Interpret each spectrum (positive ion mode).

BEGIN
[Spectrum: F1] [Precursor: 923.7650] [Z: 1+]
	67.0549 = 10.4 (C5H7+)
	69.0704 = 7.9 (C5H9+)
	71.0860 = 5.3 (C5H11+)
	79.0546 = 3.3 (C6H7+)
	81.0703 = 10.0 (C6H9+)
	83.0858 = 4.7 (C6H11+)
	91.0548 = 2.0 (C7H7+)
	93.0702 = 4.3 (C7H9+)
	95.0861 = 11.2 (C7H11+)
	105.0702 = 1.8 (C8H9+)
	109.1011 = 6.6 (C8H13+)
	121.1013 = 1.9 (C9H13+)
	121.8529 = 1.5
	135.1167 = 3.5 (C10H15+)
	151.9995 = 1.5
	172.9540 = 1.7
	193.8821 = 1.8
	238.2608 = 1.5
	282.3305 = 1.9
	309.9592 = 1.8
	319.2238 = 4.4
	639.4927 = 2.1
	641.5153 = 2.8
	649.4995 = 1.8
	923.7654 = 100.0 (C57H104NaO7+ precursor)
END
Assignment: Tentative composition C57H104NaO7+. Estimated probability 0.62. RT 324 s.

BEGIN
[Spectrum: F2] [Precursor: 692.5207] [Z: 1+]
	55.0550 = 6.4 (C4H7+)
	56.0501 = 2.6
	57.0342 = 2.0
	57.0706 = 35.0 (C4H9+)
	58.0658 = 1.6
	67.0549 = 11.5 (C5H7+)
	69.0705 = 8.5 (C5H9+)
	71.0861 = 25.4 (C5H11+)
	79.0550 = 1.4
	81.0704 = 16.6 (C6H9+)
	83.0861 = 9.4 (C6H11+)
	85.1017 = 13.8 (C6H13+)
	86.0970 = 3.9
	93.0703 = 2.3
	95.0859 = 20.0 (C7H11+)
	97.1017 = 5.5 (C7H13+)
	109.1014 = 9.0 (C8H13+)
	111.1175 = 1.2
	123.1170 = 4.4 (C9H15+)
	125.0002 = 2.3
	137.1320 = 1.1
	184.0735 = 12.3 (C5H15NO4P+)
	231.0466 = 1.4
	239.2370 = 2.4
	282.2790 = 9.6 (C18H36NO+)
	296.2948 = 1.9
	313.2735 = 3.9
	551.5021 = 100.0
END
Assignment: The ion is C37H75NO8P+. Likely class: Glycerophospholipids. Estimated probability 1.00. RT 333 s.

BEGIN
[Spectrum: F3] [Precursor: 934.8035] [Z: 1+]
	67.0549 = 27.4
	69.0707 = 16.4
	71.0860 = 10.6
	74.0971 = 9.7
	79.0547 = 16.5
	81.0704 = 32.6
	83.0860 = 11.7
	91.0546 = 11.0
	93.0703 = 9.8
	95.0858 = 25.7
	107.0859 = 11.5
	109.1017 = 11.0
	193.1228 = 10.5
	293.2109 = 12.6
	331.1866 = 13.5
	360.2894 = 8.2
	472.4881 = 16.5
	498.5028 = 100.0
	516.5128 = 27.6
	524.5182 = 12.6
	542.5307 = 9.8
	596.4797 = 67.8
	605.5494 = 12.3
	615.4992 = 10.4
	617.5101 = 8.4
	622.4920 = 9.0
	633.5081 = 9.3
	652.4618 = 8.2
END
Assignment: Small ions: 109.1017 C8H13+, 107.0859 C8H11+, 95.0858 C7H11+, 93.0703 C7H9+, 91.0546 C7H7+, 83.0860 C6H11+, 81.0704 C6H9+, 79.0547 C6H7+, 74.0971 C4H12N+, 71.0860 C5H11+, 69.0707 C5H9+, 67.0549 C5H7+. RT 324 s.

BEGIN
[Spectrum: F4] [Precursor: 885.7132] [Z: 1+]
	67.0549 = 16.4 (C5H7+)
	69.0705 = 7.3 (C5H9+)
	71.0862 = 10.4 (C5H11+)
	79.0547 = 7.8 (C6H7+)
	81.0340 = 3.3
	81.0704 = 15.6 (C6H9+)
	83.0860 = 6.9 (C6H11+)
	91.0545 = 4.5 (C7H7+)
	93.0703 = 8.0 (C7H9+)
	95.0858 = 13.8 (C7H11+)
	97.1015 = 4.8 (C7H13+)
	105.0703 = 2.6
	107.0857 = 9.1 (C8H11+)
	109.1016 = 8.4 (C8H13+)
	119.0857 = 2.8
	121.1013 = 2.6
	123.0439 = 5.4 (C7H7O2+)
	125.0962 = 4.4 (C8H13O+)
	151.1119 = 3.6
	165.0910 = 35.0 (C10H13O2+)
	193.1224 = 100.0 (C12H17O2+)
	245.1894 = 2.8
	263.2000 = 2.6
	291.1949 = 39.5
	577.5177 = 21.5
	603.4619 = 16.2 (C37H63O6+)
	629.4756 = 22.3
	885.7105 = 16.8 (C55H97O8+ precursor)
END
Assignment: Tentative composition C55H97O8+. RT 322 s.

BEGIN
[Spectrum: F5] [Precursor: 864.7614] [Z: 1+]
	67.0549 = 76.0 (C5H7+)
	69.0704 = 44.9 (C5H9+)
	71.0861 = 40.9 (C5H11+)
	79.0548 = 51.4 (C6H7+)
	81.0704 = 94.8 (C6H9+)
	83.0860 = 35.0 (C6H11+)
	85.1017 = 22.2 (C6H13+)
	91.0545 = 24.7 (C7H7+)
	93.0703 = 54.4 (C7H9+)
	95.0860 = 85.5 (C7H11+)
	97.1016 = 16.6 (C7H13+)
	105.0702 = 17.4 (C8H9+)
	107.0857 = 36.3 (C8H11+)
	109.1013 = 33.8 (C8H13+)
	119.0857 = 14.5 (C9H11+)
	121.1014 = 29.6 (C9H13+)
	131.0857 = 13.9 (C10H11+)
	135.1169 = 17.5 (C10H15+)
	149.1324 = 14.5 (C11H17+)
	243.2102 = 32.0
	261.2205 = 65.9
	313.2725 = 20.5
	426.3725 = 13.6
	444.3787 = 27.4 (C33H48+•)
	551.5032 = 70.0 (C35H67O4+)
	573.4880 = 100.0
	577.5162 = 14.4
	591.4984 = 69.9 (C37H67O5+)
END
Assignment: Likely formula C53H98O7 ([M+NH4]+, ion C53H102NO7+). Estimated probability 0.73. RT 321 s.

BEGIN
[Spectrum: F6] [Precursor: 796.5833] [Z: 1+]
	57.0706 = 23.1 (C4H9+)
	67.0549 = 23.9 (C5H7+)
	69.0705 = 10.3 (C5H9+)
	71.0861 = 16.5 (C5H11+)
	79.0548 = 14.1 (C6H7+)
	81.0704 = 24.4 (C6H9+)
	83.0861 = 7.0 (C6H11+)
	85.1017 = 8.3 (C6H13+)
	86.0968 = 3.4
	91.0546 = 23.3 (C7H7+)
	93.0703 = 12.3 (C7H9+)
	95.0859 = 20.0 (C7H11+)
	97.1016 = 5.9 (C7H13+)
	105.0702 = 13.7 (C8H9+)
	107.0857 = 5.6 (C8H11+)
	109.1015 = 7.5 (C8H13+)
	117.0700 = 4.5 (C9H9+)
	119.0858 = 8.4 (C9H11+)
	121.1013 = 3.9
	131.0857 = 3.7
	133.1015 = 4.9 (C10H13+)
	184.0733 = 7.6 (C5H15NO4P+)
	332.3298 = 4.3
	358.3464 = 17.5 (C25H44N+)
	376.3560 = 12.6
	456.3235 = 8.6 (C25H47NO4P+)
	641.5889 = 3.0
	655.5646 = 100.0
END
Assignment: The ion is C45H83NO8P+. Likely class: Glycerophospholipids. Estimated probability 1.00. RT 331 s.

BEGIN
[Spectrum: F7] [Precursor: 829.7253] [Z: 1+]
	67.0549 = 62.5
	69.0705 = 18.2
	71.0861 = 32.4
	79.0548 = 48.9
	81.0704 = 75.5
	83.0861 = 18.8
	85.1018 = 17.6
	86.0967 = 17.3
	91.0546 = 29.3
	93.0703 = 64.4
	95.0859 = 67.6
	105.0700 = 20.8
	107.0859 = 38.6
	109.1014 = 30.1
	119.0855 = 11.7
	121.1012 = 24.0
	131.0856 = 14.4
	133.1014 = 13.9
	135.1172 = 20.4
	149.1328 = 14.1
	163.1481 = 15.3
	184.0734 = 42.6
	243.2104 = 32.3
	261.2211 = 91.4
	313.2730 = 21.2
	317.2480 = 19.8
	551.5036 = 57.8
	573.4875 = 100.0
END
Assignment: Small ions: 163.1481 C12H19+, 149.1328 C11H17+, 135.1172 C10H15+, 133.1014 C10H13+, 131.0856 C10H11+, 121.1012 C9H13+, 119.0855 C9H11+, 109.1014 C8H13+, 107.0859 C8H11+, 105.0700 C8H9+, 95.0859 C7H11+, 93.0703 C7H9+, 91.0546 C7H7+, 86.0967 C5H12N+, 85.1018 C6H13+, 83.0861 C6H11+, 81.0704 C6H9+, 79.0548 C6H7+, 71.0861 C5H11+, 69.0705 C5H9+, 67.0549 C5H7+. RT 325 s.

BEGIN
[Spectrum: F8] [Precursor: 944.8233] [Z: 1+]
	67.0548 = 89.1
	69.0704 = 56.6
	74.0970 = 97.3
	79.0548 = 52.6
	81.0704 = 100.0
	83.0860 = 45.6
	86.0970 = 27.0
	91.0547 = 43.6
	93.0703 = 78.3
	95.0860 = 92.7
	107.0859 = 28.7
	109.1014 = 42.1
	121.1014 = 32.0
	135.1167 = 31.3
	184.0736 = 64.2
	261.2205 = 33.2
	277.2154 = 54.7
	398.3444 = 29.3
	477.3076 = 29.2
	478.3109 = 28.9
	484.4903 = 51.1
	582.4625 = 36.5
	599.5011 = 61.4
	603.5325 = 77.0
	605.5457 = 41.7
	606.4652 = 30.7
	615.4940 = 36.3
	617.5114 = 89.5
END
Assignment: Small ions: 135.1167 C10H15+, 121.1014 C9H13+, 109.1014 C8H13+, 107.0859 C8H11+, 95.0860 C7H11+, 93.0703 C7H9+, 91.0547 C7H7+, 86.0970 C5H12N+, 83.0860 C6H11+, 81.0704 C6H9+, 79.0548 C6H7+, 74.0970 C4H12N+, 69.0704 C5H9+, 67.0548 C5H7+. RT 334 s.

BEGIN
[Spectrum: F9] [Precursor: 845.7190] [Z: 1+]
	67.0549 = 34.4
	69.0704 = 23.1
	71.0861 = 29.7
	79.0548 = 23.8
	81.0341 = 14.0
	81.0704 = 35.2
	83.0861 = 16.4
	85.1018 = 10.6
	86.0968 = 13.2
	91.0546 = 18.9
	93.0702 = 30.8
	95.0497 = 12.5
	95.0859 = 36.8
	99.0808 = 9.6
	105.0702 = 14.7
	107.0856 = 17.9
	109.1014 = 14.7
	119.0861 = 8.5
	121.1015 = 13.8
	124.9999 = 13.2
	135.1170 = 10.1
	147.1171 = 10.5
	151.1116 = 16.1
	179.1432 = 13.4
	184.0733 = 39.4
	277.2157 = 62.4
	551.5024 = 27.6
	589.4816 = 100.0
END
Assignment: Small ions: 147.1171 C11H15+, 135.1170 C10H15+, 121.1015 C9H13+, 119.0861 C9H11+, 109.1014 C8H13+, 107.0856 C8H11+, 105.0702 C8H9+, 99.0808 C6H11O+, 95.0859 C7H11+, 95.0497 C6H7O+, 93.0702 C7H9+, 91.0546 C7H7+, 86.0968 C5H12N+, 85.1018 C6H13+, 83.0861 C6H11+, 81.0704 C6H9+, 81.0341 C5H5O+, 79.0548 C6H7+, 71.0861 C5H11+, 69.0704 C5H9+, 67.0549 C5H7+. RT 324 s.

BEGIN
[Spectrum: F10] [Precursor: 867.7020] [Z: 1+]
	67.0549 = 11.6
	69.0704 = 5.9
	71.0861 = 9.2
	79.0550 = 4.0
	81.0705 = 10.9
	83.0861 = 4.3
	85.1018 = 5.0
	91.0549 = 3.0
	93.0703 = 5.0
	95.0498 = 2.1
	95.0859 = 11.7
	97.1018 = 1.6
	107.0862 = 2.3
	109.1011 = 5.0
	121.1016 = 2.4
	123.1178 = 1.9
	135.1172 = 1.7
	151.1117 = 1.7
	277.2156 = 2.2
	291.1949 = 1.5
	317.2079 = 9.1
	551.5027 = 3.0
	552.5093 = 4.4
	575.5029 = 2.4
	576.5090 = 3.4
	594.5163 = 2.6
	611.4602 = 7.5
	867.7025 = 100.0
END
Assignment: Small ions: 135.1172 C10H15+, 123.1178 C9H15+, 121.1016 C9H13+, 109.1011 C8H13+, 107.0862 C8H11+, 97.1018 C7H13+, 95.0859 C7H11+, 95.0498 C6H7O+, 93.0703 C7H9+, 91.0549 C7H7+, 85.1018 C6H13+, 83.0861 C6H11+, 81.0705 C6H9+, 79.0550 C6H7+, 71.0861 C5H11+, 69.0704 C5H9+, 67.0549 C5H7+. RT 325 s.

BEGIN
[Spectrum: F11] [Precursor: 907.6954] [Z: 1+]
	67.0548 = 11.8 (C5H7+)
	69.0705 = 8.2 (C5H9+)
	71.0861 = 6.1 (C5H11+)
	79.0548 = 4.6 (C6H7+)
	81.0704 = 11.1 (C6H9+)
	83.0860 = 4.7 (C6H11+)
	93.0703 = 5.6 (C7H9+)
	95.0860 = 11.8 (C7H11+)
	100.8571 = 3.5
	107.0858 = 4.4 (C8H11+)
	109.1015 = 5.9 (C8H13+)
	121.1013 = 2.9 (C9H13+)
	165.0912 = 3.3 (C10H13O2+)
	193.1224 = 8.9 (C12H17O2+)
	331.1873 = 15.6
	470.4713 = 3.4
	471.4741 = 5.3
	498.5040 = 6.4
	499.5071 = 11.4
	516.5146 = 2.8
	517.5180 = 4.1
	568.4479 = 2.7
	569.4486 = 4.2
	596.4774 = 5.5 (C37H65NaO4+•)
	597.4840 = 8.7
	625.4399 = 2.6
	651.4533 = 5.5
	907.6994 = 100.0 (C55H96NaO8+ precursor)
END
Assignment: Tentative composition C55H96NaO8+. A better scan would help confirm this. Estimated probability 0.86. RT 332 s.

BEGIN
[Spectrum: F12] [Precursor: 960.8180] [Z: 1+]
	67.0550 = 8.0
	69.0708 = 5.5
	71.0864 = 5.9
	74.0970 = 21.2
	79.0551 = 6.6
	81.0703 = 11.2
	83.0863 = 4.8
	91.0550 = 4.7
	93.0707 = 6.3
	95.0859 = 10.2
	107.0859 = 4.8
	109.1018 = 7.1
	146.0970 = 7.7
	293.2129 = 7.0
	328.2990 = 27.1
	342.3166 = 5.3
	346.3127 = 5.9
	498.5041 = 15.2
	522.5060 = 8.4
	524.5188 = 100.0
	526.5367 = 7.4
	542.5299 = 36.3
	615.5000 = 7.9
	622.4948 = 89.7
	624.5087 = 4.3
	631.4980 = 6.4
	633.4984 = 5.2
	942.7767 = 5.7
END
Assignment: Small ions: 146.0970 C10H12N+, 109.1018 C8H13+, 95.0859 C7H11+, 93.0707 C7H9+, 81.0703 C6H9+, 79.0551 C6H7+, 74.0970 C4H12N+, 71.0864 C5H11+, 69.0708 C5H9+, 67.0550 C5H7+. RT 327 s.

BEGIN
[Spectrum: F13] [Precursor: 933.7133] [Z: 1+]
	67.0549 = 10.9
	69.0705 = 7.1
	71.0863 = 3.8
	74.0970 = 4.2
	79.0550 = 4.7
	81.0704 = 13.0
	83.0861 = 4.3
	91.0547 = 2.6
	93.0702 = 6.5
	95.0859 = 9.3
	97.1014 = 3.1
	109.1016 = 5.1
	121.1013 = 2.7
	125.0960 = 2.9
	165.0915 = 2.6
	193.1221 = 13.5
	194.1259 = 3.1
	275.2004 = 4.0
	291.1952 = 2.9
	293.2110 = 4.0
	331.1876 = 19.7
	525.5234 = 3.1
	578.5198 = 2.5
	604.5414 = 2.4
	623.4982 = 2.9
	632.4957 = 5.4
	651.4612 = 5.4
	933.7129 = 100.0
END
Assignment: Small ions: 121.1013 C9H13+, 109.1016 C8H13+, 97.1014 C7H13+, 95.0859 C7H11+, 93.0702 C7H9+, 91.0547 C7H7+, 83.0861 C6H11+, 81.0704 C6H9+, 79.0550 C6H7+, 74.0970 C4H12N+, 71.0863 C5H11+, 69.0705 C5H9+, 67.0549 C5H7+. RT 321 s.

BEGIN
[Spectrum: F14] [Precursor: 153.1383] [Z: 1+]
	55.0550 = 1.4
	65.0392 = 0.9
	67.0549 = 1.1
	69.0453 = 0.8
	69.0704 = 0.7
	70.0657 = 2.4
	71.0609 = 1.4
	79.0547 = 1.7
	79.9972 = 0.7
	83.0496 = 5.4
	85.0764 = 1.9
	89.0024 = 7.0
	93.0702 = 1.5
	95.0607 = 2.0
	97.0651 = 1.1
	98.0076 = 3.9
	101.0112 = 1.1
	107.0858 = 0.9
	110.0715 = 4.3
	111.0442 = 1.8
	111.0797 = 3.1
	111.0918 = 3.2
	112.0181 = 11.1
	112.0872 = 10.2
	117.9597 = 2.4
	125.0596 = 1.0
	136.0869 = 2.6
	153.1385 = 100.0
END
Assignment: The ion is C9H17N2+. Another ion of the same compound would help confirm this. RT 327 s.

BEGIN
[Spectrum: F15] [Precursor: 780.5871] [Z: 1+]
	55.0550 = 24.8 (C4H7+)
	57.0342 = 13.9 (C3H5O+)
	57.0707 = 43.5 (C4H9+)
	67.0548 = 19.4 (C5H7+)
	69.0706 = 39.4 (C5H9+)
	71.0862 = 26.6 (C5H11+)
	79.0548 = 10.9 (C6H7+)
	81.0704 = 13.4 (C6H9+)
	83.0861 = 31.3 (C6H11+)
	85.1016 = 17.1 (C6H13+)
	91.0546 = 13.8 (C7H7+)
	95.0859 = 23.1 (C7H11+)
	97.1015 = 17.4 (C7H13+)
	98.9845 = 7.7 (H4O4P+)
	104.1075 = 11.0 (C5H14NO+)
	109.1016 = 8.3 (C8H13+)
	111.1167 = 8.8 (C8H15+)
	119.0853 = 7.5 (C9H11+)
	342.2777 = 12.1
	344.3307 = 24.0 (C24H42N+)
	360.2889 = 60.7
	362.3407 = 10.7
	374.3045 = 12.1
	384.3237 = 8.9
	402.3349 = 8.3
	442.3056 = 10.5
	639.5719 = 100.0 (C43H75O3+)
	780.5756 = 28.1
END
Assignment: Tentative composition C45H83NO7P+. A better scan would help confirm this. Estimated probability 0.69. RT 327 s.

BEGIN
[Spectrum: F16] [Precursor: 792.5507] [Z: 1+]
	55.0550 = 8.8 (C4H7+)
	57.0706 = 19.2 (C4H9+)
	67.0548 = 23.9 (C5H7+)
	69.0704 = 8.7 (C5H9+)
	71.0861 = 14.8 (C5H11+)
	79.0548 = 16.2 (C6H7+)
	81.0704 = 20.9 (C6H9+)
	83.0860 = 5.7 (C6H11+)
	85.1016 = 7.1 (C6H13+)
	91.0546 = 25.6 (C7H7+)
	93.0703 = 14.4 (C7H9+)
	95.0497 = 3.9
	95.0859 = 18.8 (C7H11+)
	97.1017 = 4.6 (C7H13+)
	105.0702 = 11.2 (C8H9+)
	107.0859 = 4.9 (C8H11+)
	109.1015 = 9.3 (C8H13+)
	117.0700 = 8.2 (C9H9+)
	119.0856 = 7.4 (C9H11+)
	120.9663 = 9.4
	129.0700 = 4.4 (C10H9+)
	131.0856 = 7.6 (C10H11+)
	164.0085 = 9.4
	184.0732 = 5.5 (C5H15NO4P+)
	358.3482 = 4.6 (C25H44N+)
	493.3898 = 6.5 (C30H53O5+)
	651.5332 = 100.0
	792.5554 = 4.9 (C45H79NO8P+ precursor)
END
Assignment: The ion is C45H79NO8P+. Likely class: Glycerophospholipids. Estimated probability 1.00. RT 329 s.

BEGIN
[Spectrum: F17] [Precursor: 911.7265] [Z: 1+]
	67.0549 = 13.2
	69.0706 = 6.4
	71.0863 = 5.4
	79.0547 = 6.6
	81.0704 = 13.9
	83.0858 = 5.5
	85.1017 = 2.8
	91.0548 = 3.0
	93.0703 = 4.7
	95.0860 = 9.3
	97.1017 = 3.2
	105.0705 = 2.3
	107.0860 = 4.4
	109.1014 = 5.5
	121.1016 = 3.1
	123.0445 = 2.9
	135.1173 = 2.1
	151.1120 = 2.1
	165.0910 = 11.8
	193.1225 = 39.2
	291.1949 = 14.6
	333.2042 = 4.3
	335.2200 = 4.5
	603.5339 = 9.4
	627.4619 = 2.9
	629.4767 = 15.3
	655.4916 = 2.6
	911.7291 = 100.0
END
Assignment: Small ions: 135.1173 C10H15+, 123.0445 C7H7O2+, 121.1016 C9H13+, 109.1014 C8H13+, 107.0860 C8H11+, 105.0705 C8H9+, 97.1017 C7H13+, 95.0860 C7H11+, 93.0703 C7H9+, 91.0548 C7H7+, 85.1017 C6H13+, 83.0858 C6H11+, 81.0704 C6H9+, 79.0547 C6H7+, 71.0863 C5H11+, 69.0706 C5H9+, 67.0549 C5H7+. RT 330 s.

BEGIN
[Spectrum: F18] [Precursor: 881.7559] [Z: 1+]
	67.0549 = 100.0 (C5H7+)
	69.0705 = 71.7 (C5H9+)
	71.0862 = 26.2 (C5H11+)
	79.0548 = 46.0 (C6H7+)
	81.0704 = 89.2 (C6H9+)
	83.0861 = 34.7 (C6H11+)
	91.0545 = 30.3 (C7H7+)
	93.0703 = 71.7 (C7H9+)
	95.0859 = 89.6 (C7H11+)
	97.1015 = 21.8 (C7H13+)
	105.0704 = 24.9 (C8H9+)
	107.0857 = 32.2 (C8H11+)
	109.1014 = 31.5 (C8H13+)
	119.0855 = 25.9 (C9H11+)
	121.1012 = 30.8 (C9H13+)
	131.0860 = 16.5 (C10H11+)
	133.1013 = 15.4 (C10H13+)
	135.1169 = 27.8 (C10H15+)
	145.1011 = 12.9 (C11H13+)
	159.1174 = 11.8 (C12H15+)
	161.1324 = 11.7 (C12H17+)
	261.2209 = 13.3 (C16H30NaO+)
	331.1864 = 35.4
	339.2896 = 10.9
	525.4654 = 11.5 (C34H62NaO2+)
	599.5042 = 69.9
	603.5295 = 11.0
	625.4363 = 14.8
END
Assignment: Likely formula C55H102O6 ([M+Na]+, ion C55H102NaO6+). Likely class: Glycerolipids. A better scan would help confirm this. Estimated probability 0.85. RT 328 s.

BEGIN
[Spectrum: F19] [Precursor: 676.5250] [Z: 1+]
	53.0152 = 3.6
	55.0550 = 16.4 (C4H7+)
	57.0343 = 12.5 (C3H5O+)
	57.0706 = 43.4 (C4H9+)
	67.0549 = 5.1 (C5H7+)
	69.0705 = 18.2 (C5H9+)
	71.0862 = 31.1 (C5H11+)
	81.0704 = 5.2 (C6H9+)
	83.0861 = 11.1 (C6H11+)
	85.1017 = 17.8 (C6H13+)
	95.0859 = 6.2 (C7H11+)
	97.1015 = 11.0 (C7H13+)
	109.1016 = 6.5 (C8H13+)
	111.1166 = 5.1 (C8H15+)
	117.9772 = 3.6
	184.0746 = 4.0
	280.2633 = 4.3 (C18H34NO+)
	292.3000 = 11.6 (C20H38N+)
	517.8506 = 4.4
	535.5091 = 100.0 (C35H67O3+)
	538.1035 = 4.0
END
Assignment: A weak lead: PE O-32:1, C37H74NO7P, [M+H]+. Estimated probability 0.79. RT 329 s.

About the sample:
Instrument: Q Exactive Plus
Run type: blank
Method: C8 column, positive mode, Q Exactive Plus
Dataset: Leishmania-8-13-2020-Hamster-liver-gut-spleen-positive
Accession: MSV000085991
